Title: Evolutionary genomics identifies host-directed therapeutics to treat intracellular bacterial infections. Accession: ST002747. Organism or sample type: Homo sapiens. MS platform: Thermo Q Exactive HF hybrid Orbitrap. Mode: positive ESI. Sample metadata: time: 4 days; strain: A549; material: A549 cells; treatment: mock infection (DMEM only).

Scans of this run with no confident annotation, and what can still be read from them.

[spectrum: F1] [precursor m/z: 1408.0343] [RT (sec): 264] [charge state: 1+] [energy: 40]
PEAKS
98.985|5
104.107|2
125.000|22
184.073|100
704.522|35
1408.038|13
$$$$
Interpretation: A weak lead: PC 30:1, C38H74NO8P, [2M+H]+. Another ion of the same compound would help confirm this.
Fragment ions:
  98.985 = H4O4P+
  125.000 = C2H6O4P+
  184.073 = C9H12O4+•
  1408.038 = C76H149N2O16P2+ (precursor)

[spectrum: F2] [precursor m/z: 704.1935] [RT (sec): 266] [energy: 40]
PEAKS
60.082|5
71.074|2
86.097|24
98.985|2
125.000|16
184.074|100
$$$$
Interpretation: Small ions: 86.097 C5H12N+. Tentative formulas, best first: C34H35NNaO14+ 0.15.

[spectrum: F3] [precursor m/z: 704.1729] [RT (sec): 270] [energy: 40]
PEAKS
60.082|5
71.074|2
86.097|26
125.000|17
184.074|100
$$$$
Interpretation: Small ions: 86.097 C5H12N+, 60.082 C3H10N+.

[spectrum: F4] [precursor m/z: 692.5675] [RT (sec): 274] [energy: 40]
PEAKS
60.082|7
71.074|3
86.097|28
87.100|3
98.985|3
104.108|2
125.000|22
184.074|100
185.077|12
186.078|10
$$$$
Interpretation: Small ions: 86.097 C5H12N+, 60.082 C3H10N+. The spectrum may be mixed.

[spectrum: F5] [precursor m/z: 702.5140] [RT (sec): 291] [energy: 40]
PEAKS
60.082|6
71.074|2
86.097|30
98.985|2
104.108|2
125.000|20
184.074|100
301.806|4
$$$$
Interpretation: Small ions: 86.097 C5H12N+, 60.082 C3H10N+.

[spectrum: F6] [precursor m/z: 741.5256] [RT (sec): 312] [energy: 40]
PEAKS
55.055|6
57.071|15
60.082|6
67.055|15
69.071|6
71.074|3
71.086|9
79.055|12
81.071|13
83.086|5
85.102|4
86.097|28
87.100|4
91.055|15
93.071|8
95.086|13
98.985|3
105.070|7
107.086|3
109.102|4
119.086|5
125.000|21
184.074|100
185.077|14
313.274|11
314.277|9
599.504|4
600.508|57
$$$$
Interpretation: Ion formula C41H75NO8P+; adduct and structure open. Likely class: Glycerophospholipids. What was isolated is the M+1 isotope of that ion.

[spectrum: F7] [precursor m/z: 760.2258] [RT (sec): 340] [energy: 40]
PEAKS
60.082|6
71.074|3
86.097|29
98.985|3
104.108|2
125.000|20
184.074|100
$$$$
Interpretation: Small ions: 86.097 C5H12N+, 60.082 C3H10N+. The spectrum may be mixed.

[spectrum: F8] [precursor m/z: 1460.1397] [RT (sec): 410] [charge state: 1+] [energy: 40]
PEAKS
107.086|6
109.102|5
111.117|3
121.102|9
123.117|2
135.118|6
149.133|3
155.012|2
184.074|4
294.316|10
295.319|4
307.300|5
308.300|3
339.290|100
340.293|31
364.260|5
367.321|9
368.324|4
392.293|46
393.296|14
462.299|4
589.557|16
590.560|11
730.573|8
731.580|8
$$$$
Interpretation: Ion formula C82H161N2O14P2+; adduct and structure open. Another ion of the same compound would help confirm this.

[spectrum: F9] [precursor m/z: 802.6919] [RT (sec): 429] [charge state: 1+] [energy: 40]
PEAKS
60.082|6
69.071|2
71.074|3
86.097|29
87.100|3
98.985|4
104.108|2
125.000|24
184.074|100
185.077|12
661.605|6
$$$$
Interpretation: Small ions: 86.097 C5H12N+, 60.082 C3H10N+.

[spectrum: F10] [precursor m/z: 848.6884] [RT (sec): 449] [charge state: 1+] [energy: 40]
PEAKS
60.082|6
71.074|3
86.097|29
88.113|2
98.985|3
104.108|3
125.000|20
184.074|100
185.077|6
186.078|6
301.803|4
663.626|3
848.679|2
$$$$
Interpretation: Small ions: 86.097 C5H12N+, 60.082 C3H10N+.

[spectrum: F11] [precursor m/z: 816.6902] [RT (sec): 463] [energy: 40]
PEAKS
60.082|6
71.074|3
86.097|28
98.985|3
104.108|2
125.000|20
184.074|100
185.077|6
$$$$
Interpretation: Small ions: 86.097 C5H12N+, 60.082 C3H10N+.

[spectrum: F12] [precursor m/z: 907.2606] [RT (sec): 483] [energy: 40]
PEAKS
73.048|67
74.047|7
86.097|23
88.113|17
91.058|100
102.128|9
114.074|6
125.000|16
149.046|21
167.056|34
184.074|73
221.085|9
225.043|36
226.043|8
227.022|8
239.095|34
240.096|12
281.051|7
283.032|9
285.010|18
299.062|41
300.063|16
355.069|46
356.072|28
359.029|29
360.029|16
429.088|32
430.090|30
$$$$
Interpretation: Reads as siloxane background ion.

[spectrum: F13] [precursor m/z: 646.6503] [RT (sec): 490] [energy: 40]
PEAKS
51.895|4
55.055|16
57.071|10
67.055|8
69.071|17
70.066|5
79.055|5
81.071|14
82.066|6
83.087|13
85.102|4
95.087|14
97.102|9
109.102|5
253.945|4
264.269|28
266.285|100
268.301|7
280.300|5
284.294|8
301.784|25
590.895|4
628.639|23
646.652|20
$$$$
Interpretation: Ion formula probably C43H84NO2+.

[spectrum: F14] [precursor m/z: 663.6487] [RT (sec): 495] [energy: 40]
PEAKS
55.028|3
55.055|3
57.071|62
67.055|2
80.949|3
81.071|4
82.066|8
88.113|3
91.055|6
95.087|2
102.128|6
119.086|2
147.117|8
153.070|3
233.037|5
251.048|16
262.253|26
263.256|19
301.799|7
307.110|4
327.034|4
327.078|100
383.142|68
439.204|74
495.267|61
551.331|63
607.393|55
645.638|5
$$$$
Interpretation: Ion formula C43H84NO3+; adduct and structure open. What was isolated is the M+1 isotope of that ion. The spectrum may be mixed.

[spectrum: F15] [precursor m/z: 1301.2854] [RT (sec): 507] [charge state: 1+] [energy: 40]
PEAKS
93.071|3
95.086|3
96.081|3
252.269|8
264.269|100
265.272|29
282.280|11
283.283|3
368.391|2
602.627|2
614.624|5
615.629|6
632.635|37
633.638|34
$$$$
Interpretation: Ion formula C84H167N2O6+; adduct and structure open. What was isolated is the M+1 isotope of that ion.

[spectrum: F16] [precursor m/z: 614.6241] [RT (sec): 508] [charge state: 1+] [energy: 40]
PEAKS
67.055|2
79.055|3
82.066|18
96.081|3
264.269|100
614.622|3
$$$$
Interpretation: Ion formula probably C42H80NO+. Another ion of the same compound would help confirm this.

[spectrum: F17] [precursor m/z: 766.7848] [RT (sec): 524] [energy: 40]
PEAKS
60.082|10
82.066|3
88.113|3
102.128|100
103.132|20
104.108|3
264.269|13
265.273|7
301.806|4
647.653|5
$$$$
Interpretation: Small ions: 102.128 C6H16N+, 60.082 C3H10N+.

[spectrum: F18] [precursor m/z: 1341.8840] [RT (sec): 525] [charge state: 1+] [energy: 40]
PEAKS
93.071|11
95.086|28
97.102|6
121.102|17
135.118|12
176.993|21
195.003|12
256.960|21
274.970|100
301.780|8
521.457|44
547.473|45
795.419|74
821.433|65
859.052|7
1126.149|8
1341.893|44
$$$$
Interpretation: Small ions: 135.118 C10H15+, 121.102 C9H13+, 97.102 C7H13+, 95.086 C7H11+, 93.071 C7H9+.

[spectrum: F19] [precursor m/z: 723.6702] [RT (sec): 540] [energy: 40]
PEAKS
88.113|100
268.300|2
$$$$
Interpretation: Ion formula C45H88NO5+; adduct and structure open. Likely class: Glycerolipids. What was isolated is the M+1 isotope of that ion. The spectrum may be mixed.
